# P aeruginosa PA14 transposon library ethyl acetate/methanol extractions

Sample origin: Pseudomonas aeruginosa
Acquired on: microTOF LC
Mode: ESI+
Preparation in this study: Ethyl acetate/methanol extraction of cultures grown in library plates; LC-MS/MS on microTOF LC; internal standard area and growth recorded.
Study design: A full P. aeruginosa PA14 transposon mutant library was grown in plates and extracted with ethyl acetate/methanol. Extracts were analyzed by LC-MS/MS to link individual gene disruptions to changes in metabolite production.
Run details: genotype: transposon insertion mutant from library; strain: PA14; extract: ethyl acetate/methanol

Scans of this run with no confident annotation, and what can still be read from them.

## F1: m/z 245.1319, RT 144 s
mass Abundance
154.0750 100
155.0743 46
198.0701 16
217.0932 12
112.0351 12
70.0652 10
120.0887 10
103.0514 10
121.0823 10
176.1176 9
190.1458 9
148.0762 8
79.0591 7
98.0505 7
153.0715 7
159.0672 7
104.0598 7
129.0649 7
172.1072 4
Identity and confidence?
Tentative composition C14H17N2O2+. A better scan would help confirm this. (p = 0.75).
Peaks:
- 153.0715: C12H9+ (C2H8N2O2 lost)
- 148.0762: C9H10NO+ (C5H7NO lost)
- 129.0649: C5H9N2O2+ (C9H8 lost)
- 103.0514: C3H7N2O2+ (C11H10 lost)
- 70.0652: C4H8N+ (C10H9NO2 lost)
Candidates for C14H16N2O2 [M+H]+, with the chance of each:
- 0.19 cyclo(L-Phe-D-Pro), O=C1NC(Cc2ccccc2)C(=O)N2CCCC12
- 0.81 none of these

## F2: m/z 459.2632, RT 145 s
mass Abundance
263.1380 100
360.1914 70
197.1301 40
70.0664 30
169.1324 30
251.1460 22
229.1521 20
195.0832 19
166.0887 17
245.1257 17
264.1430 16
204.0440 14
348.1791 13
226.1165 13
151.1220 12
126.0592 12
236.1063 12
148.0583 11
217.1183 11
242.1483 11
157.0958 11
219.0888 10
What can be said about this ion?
C24H35N4O5+; most likely C24H34N4O5 as [M+H]+. No structure assigned. A better scan would help confirm this. (p = 0.71).
Peaks:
- 360.1914: C19H26N3O4+ (C5H9NO lost)
- 348.1791: C19H26NO5+ (C5H9N3 lost)
- 251.1460: C18H19O+
- 242.1483: C11H20N3O3+
- 236.1063: C16H14NO+
- 229.1521: C11H21N2O3+
- 226.1165: C10H16N3O3+
- 219.0888: C10H11N4O2+
- 217.1183: C9H17N2O4+
- 169.1324: C9H17N2O+
- 157.0958: C7H13N2O2+
- 151.1220: C9H15N2+
- 70.0664: C4H8N+
Candidates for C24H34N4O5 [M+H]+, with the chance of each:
- 0.07 CC(C)C(N)C(=O)N1CCCC1C(=O)N1CCCC1C(=O)NC(Cc1ccccc1)C(=O)O (in silico)
- 0.04 CC(C)C(NC(=O)C1CCCN1)C(=O)N1CCCC1C(=O)NC(Cc1ccccc1)C(=O)O (in silico)
- 0.03 CC(C)C(N)C(=O)N1CCCC1C(=O)NC(Cc1ccccc1)C(=O)N1CCCC1C(=O)O (in silico)
- 0.86 none of these

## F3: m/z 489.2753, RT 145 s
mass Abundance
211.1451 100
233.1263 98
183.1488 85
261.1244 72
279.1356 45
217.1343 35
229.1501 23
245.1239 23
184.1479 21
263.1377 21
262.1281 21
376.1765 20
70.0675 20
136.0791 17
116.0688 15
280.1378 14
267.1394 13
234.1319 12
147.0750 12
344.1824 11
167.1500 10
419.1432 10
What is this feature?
Tentatively CC(C)CC(N)C(=O)N1CCCC1C(=O)NC(Cc1ccc(O)cc1)C(=O)N1CCCC1C(=O)O or a related isomer (C25H36N4O6, [M+H]+). Class: Polypeptides. A better scan would help confirm this. (p = 0.51).
Peaks:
- 376.1765: C20H26NO6+ (C5H11N3 lost)
- 267.1394: C18H19O2+
- 245.1239: C9H17N4O4+
- 217.1343: C13H17N2O+
- 211.1451: C11H19N2O2+
- 183.1488: C10H19N2O+
- 147.0750: C5H11N2O3+
Candidates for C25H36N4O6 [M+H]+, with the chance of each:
- 0.27 CC(C)CC(N)C(=O)N1CCCC1C(=O)NC(Cc1ccc(O)cc1)C(=O)N1CCCC1C(=O)O
- 0.04 CCC(C)C(N)C(=O)N1CCCC1C(=O)NC(Cc1ccc(O)cc1)C(=O)N1CCCC1C(=O)O (in silico)
- 0.69 none of these

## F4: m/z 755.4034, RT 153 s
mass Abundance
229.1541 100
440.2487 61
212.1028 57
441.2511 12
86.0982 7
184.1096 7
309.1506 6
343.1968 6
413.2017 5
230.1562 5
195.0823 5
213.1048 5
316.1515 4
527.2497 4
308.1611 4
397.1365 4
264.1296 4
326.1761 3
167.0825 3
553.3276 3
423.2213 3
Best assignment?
C33H55N8O12+; most likely C33H54N8O12 as [M+H]+. No structure assigned. (p = 0.89).
Peaks:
- 212.1028: C9H14N3O3+
- 86.0982: C5H12N+

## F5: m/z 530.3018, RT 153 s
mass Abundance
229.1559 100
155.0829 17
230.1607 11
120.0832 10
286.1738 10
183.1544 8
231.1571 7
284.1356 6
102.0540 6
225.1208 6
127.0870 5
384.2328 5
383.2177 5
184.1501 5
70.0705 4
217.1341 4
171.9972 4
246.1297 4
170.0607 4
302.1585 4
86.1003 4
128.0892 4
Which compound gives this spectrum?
Tentatively CCC(C)C(NC(=O)C1CCCN1C(=O)CNC(=O)C1CCCN1C(=O)C(N)Cc1ccccc1)C(=O)O or a related isomer (C27H39N5O6, [M+H]+). Class: Polypeptides. A better scan would help confirm this. (p = 0.52).
Peaks:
- 284.1356: C11H18N5O4+
- 231.1571: C12H23O4+
- 229.1559: C11H21N2O3+
- 217.1341: C13H17N2O+
- 155.0829: C7H11N2O2+
- 127.0870: C6H11N2O+
- 102.0540: C4H8NO2+
Candidates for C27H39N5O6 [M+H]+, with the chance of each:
- 0.33 CCC(C)C(NC(=O)C1CCCN1C(=O)CNC(=O)C1CCCN1C(=O)C(N)Cc1ccccc1)C(=O)O
- 0.07 CC(C)CC(NC(=O)C1CCCN1C(=O)CNC(=O)C1CCCN1C(=O)C(N)Cc1ccccc1)C(=O)O (in silico)
- 0.03 CCC(C)C(NC(=O)C1CCCN1C(=O)C(Cc1ccccc1)NC(=O)C1CCCN1C(=O)CN)C(=O)O
- 0.57 none of these

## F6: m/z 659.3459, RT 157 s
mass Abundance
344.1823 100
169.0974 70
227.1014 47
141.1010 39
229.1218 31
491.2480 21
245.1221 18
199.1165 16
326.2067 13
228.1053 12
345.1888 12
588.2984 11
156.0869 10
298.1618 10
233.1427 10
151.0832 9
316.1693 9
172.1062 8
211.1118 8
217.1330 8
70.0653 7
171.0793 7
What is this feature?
C32H47N6O9+; most likely C32H46N6O9 as [M+H]+. No structure assigned. Class: Carboxylic acids and derivatives. A better scan would help confirm this. (p = 0.92).
Peaks:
- 217.1330: C13H17N2O+
- 211.1118: C15H15O+
- 171.0793: C12H11O+
- 169.0974: C8H13N2O2+
- 156.0869: C5H10N5O+
- 70.0653: C4H8N+
Candidates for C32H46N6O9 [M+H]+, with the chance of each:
- 0.20 CC(N)C(=O)N1CCCC1C(=O)NC(Cc1ccccc1)C(=O)N1CCCC1C(=O)NC(CCC(=O)O)C(=O)NC(C(=O)O)C(C)C (in silico)
- 0.80 none of these

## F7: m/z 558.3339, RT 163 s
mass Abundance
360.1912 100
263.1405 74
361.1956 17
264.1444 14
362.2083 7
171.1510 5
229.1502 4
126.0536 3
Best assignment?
Likely CC(C)C(N)C(=O)NC(C(=O)N1CCCC1C(=O)N1CCCC1C(=O)NC(Cc1ccccc1)C(=O)O)C(C)C or a close isomer (C29H43N5O6, [M+H]+). Class: Polypeptides. (p = 0.76).
Peaks:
- 171.1510: C9H19N2O+
Candidates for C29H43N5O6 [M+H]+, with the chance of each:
- 0.76 CC(C)C(N)C(=O)NC(C(=O)N1CCCC1C(=O)N1CCCC1C(=O)NC(Cc1ccccc1)C(=O)O)C(C)C
- 0.24 none of these

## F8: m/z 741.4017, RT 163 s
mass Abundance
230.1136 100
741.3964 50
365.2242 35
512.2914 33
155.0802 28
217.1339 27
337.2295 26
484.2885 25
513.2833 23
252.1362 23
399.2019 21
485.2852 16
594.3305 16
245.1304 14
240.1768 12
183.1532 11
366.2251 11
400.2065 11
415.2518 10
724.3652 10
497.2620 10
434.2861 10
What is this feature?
Tentatively CCC(C)C(NC(=O)C1CCCN1C(=O)CNC(=O)C1CCCN1C(=O)C(N)Cc1ccccc1)C(=O)N1CCCC1C(=O)NC(CC(N)=O)C(=O)O or a related isomer (C36H52N8O9, [M+H]+). (p = 0.59).
Peaks:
- 741.3964: precursor
- 724.3652: C36H50N7O9+ (NH3 lost)
- 217.1339: C13H17N2O+
Candidates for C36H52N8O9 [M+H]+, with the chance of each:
- 0.59 CCC(C)C(NC(=O)C1CCCN1C(=O)CNC(=O)C1CCCN1C(=O)C(N)Cc1ccccc1)C(=O)N1CCCC1C(=O)NC(CC(N)=O)C(=O)O
- 0.03 CC(C)CC(NC(=O)C1CCCN1C(=O)CNC(=O)C1CCCN1C(=O)C(N)Cc1ccccc1)C(=O)N1CCCC1C(=O)NC(CC(N)=O)C(=O)O (in silico)
- 0.38 none of these

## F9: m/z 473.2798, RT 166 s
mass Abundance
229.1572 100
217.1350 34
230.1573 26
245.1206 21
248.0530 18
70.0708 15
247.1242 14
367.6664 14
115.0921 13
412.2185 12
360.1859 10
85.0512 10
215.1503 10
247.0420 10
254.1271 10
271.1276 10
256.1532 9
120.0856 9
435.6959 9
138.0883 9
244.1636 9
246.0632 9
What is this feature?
C25H37N4O5+; most likely C25H36N4O5 as [M+H]+. No structure assigned. Class: Polypeptides. A better scan would help confirm this. (p = 0.86).
Peaks:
- 412.2185: C23H30N3O4+ (C2H7NO lost)
- 271.1276: C12H19N2O5+
- 256.1532: C13H22NO4+
- 254.1271: C15H16N3O+
- 248.0530: C12H10NO5+
- 247.1242: C17H15N2+
- 244.1636: C11H22N3O3+
- 217.1350: C13H17N2O+
- 215.1503: C9H19N4O2+
- 138.0883: C3H12N3O3+
Candidates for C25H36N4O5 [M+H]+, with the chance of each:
- 0.15 CCC(C)C(NC(=O)C1CCCN1C(=O)C(Cc1ccccc1)NC(=O)C1CCCN1)C(=O)O (in silico)
- 0.03 CC(C)CC(NC(=O)C1CCCN1C(=O)C(Cc1ccccc1)NC(=O)C1CCCN1)C(=O)O (in silico)
- 0.82 none of these

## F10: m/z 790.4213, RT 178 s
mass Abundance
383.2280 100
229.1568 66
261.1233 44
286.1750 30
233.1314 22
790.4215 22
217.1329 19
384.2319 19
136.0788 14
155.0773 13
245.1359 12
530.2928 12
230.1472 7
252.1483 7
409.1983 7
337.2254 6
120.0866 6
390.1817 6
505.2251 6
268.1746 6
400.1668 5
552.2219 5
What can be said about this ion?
Tentatively CCC(C)C(NC(=O)C1CCCN1C(=O)CNC(=O)C1CCCN1C(=O)C(Cc1ccccc1)NC(=O)C1CCCN1C(=O)C(N)Cc1ccc(O)cc1)C(=O)O or a related isomer (C41H55N7O9, [M+H]+). (p = 0.66).
Peaks:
- 790.4215: precursor
- 261.1233: C14H17N2O3+
- 233.1314: C18H17+
- 230.1472: C10H20N3O3+
- 217.1329: C13H17N2O+
Candidates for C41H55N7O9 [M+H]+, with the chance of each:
- 0.66 CCC(C)C(NC(=O)C1CCCN1C(=O)CNC(=O)C1CCCN1C(=O)C(Cc1ccccc1)NC(=O)C1CCCN1C(=O)C(N)Cc1ccc(O)cc1)C(=O)O
- 0.34 none of these

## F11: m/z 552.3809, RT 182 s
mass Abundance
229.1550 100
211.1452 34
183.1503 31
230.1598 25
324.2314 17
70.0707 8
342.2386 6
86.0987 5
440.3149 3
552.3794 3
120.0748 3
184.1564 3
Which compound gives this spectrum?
C28H50N5O6+; most likely C28H49N5O6 as [M+H]+. No structure assigned. (p = 0.78).
Peaks:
- 552.3794: precursor
- 324.2314: C17H30N3O3+
- 229.1550: C11H21N2O3+
- 211.1452: C11H19N2O2+
- 183.1503: C10H19N2O+
Candidates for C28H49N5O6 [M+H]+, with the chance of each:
- 0.15 CC(C)CC(N)C(=O)N1CCCC1C(=O)NC(CC(C)C)C(=O)N1CCCC1C(=O)NC(CC(C)C)C(=O)O
- 0.03 CCC(C)C(N)C(=O)N1CCCC1C(=O)NC(C(=O)N1CCCC1C(=O)NC(C(=O)O)C(C)CC)C(C)CC (in silico)
- 0.82 none of these

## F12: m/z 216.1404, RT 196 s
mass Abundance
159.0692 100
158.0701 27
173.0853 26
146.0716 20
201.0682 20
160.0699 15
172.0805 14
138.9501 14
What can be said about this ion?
C14H18NO+; most likely C14H17NO as [M+H]+. No structure assigned. (p = 0.81).
Candidates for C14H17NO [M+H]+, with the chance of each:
- 0.23 Pseudane V, CCCCCc1cc(=O)c2ccccc2[nH]1
- 0.03 2-isopentylquinoline-4-one, CC(C)CCc1cc(=O)c2ccccc2[nH]1
- 0.74 none of these

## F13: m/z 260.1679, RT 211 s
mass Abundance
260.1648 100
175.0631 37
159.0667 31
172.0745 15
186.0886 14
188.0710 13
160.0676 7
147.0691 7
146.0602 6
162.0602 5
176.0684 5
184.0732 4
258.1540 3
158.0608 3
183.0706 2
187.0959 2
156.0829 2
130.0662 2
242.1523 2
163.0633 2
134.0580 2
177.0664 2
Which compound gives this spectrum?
Probably not a sample metabolite as such: calcium adduct ion, CaC15H26N+. (p = 0.82)

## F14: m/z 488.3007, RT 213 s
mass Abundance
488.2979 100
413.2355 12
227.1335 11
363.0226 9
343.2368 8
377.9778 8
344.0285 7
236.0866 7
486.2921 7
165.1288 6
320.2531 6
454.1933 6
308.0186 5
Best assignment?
Tentative composition C26H43NNaO6+. A better scan would help confirm this.

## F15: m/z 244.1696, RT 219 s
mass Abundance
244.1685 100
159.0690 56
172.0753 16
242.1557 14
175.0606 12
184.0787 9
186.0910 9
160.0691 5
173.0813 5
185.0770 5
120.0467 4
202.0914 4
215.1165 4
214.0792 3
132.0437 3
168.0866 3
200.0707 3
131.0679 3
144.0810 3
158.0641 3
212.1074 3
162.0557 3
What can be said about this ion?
C16H22NO+; most likely C16H21NO as [M+H]+. No structure assigned. (p = 0.83).
Peaks:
- 244.1685: precursor
- 186.0910: C12H12NO+ (C4H10 lost)
- 172.0753: C11H10NO+ (C5H12 lost)
- 144.0810: C10H10N+ (C6H12O lost)
- 132.0437: C8H6NO+ (C8H16 lost)
Candidates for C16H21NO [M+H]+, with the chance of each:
- 0.09 HHQ, CCCCCCCc1cc(=O)c2ccccc2[nH]1
- 0.04 2-(5-methylhexyl)-1H-quinolin-4-one, CC(C)CCCCc1cc(=O)c2ccccc2[nH]1
- 0.04 2-hexyl-3-methyl-1H-quinolin-4-one, CCCCCCc1[nH]c2ccccc2c(=O)c1C (in silico)
- 0.83 none of these

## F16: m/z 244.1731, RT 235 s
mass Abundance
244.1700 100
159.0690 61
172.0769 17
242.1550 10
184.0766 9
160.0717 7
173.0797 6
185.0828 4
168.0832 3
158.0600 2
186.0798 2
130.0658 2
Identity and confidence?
[M+H]+ of C16H21NO; best candidate, uncertain: HHQ, CCCCCCCc1cc(=O)c2ccccc2[nH]1. A better scan would help confirm this. (p = 0.61).
Peaks:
- 244.1700: precursor
- 172.0769: C11H10NO+ (C5H12 lost)
Candidates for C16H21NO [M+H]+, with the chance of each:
- 0.61 HHQ, CCCCCCCc1cc(=O)c2ccccc2[nH]1
- 0.39 none of these

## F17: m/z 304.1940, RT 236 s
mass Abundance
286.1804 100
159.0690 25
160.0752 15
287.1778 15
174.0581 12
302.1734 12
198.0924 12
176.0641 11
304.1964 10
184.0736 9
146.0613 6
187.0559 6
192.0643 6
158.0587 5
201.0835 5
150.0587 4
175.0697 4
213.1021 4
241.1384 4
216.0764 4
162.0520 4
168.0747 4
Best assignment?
Tentative composition C18H26NO3+. A better scan would help confirm this. (p = 0.88).
Peaks:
- 286.1804: C18H24NO2+ (H2O lost)
- 192.0643: C10H10NO3+ (C8H16 lost)
- 160.0752: C10H10NO+ (C8H16O2 lost)
- 158.0587: C10H8NO+ (C8H18O2 lost)
- 146.0613: C9H8NO+ (C9H18O2 lost)

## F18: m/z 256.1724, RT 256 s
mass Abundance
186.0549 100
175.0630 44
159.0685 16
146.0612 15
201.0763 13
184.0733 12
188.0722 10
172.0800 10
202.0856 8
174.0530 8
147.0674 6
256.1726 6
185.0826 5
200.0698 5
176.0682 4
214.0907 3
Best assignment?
Probably not a sample metabolite as such: calcium adduct ion, CaC13H28O2+. (p = 0.89)

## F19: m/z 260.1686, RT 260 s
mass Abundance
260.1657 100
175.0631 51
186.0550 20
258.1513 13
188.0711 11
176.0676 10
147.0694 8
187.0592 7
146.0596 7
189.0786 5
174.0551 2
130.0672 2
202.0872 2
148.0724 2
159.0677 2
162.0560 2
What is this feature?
C16H22NO2+; most likely C16H21NO2 as [M+H]+. No structure assigned. (p = 0.75).
Peaks:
- 260.1657: precursor
- 202.0872: C12H12NO2+ (C4H10 lost)
- 188.0711: C11H10NO2+ (C5H12 lost)
- 174.0551: C10H8NO2+ (C6H14 lost)
- 146.0596: C9H8NO+ (C7H14O lost)
Candidates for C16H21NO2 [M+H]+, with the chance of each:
- 0.24 2-heptyl-3-hydroxy-4(1H)-Quinolone, CCCCCCCc1nc2ccccc2c(O)c1O
- 0.76 none of these

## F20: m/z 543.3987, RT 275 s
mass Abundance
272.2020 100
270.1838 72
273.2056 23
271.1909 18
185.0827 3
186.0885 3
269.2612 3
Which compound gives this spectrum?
Tentative composition C36H51N2O2+. (p = 0.77).
Peaks:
- 272.2020: C18H26NO+
- 270.1838: C18H24NO+

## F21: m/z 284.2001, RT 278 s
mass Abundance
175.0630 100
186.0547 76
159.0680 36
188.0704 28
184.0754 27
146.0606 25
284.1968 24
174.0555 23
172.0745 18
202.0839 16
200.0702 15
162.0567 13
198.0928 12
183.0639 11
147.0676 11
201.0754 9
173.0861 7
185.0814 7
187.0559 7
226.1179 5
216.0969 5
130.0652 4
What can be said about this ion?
Probably not a sample metabolite as such: calcium adduct ion, CaC13H30N3O+. (p = 0.91)

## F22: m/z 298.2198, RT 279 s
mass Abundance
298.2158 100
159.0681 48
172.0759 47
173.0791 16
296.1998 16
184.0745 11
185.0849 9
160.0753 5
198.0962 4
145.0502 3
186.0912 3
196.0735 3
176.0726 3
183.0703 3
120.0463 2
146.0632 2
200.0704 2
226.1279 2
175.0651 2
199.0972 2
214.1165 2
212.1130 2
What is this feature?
Tentatively CCCCCCCCC=CCc1cc(=O)c2ccccc2[nH]1 or a related isomer (C20H27NO, [M+H]+). Class: Quinolines and derivatives. (p = 0.51).
Peaks:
- 298.2158: precursor
- 184.0745: C12H10NO+ (C8H18 lost)
- 172.0759: C11H10NO+ (C9H18 lost)
- 160.0753: C10H10NO+ (C10H18 lost)
- 120.0463: C7H6NO+ (C13H22 lost)
Candidates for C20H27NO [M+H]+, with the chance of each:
- 0.51 CCCCCCCCC=CCc1cc(=O)c2ccccc2[nH]1
- 0.06 2-[(E)-dec-1-enyl]-1-methylquinolin-4-one, CCCCCCCCC=Cc1cc(=O)c2ccccc2n1C
- 0.04 2-octyl-1-prop-1-enylquinolin-4-one, CC=Cn1c(CCCCCCCC)cc(=O)c2ccccc21
- 0.39 none of these
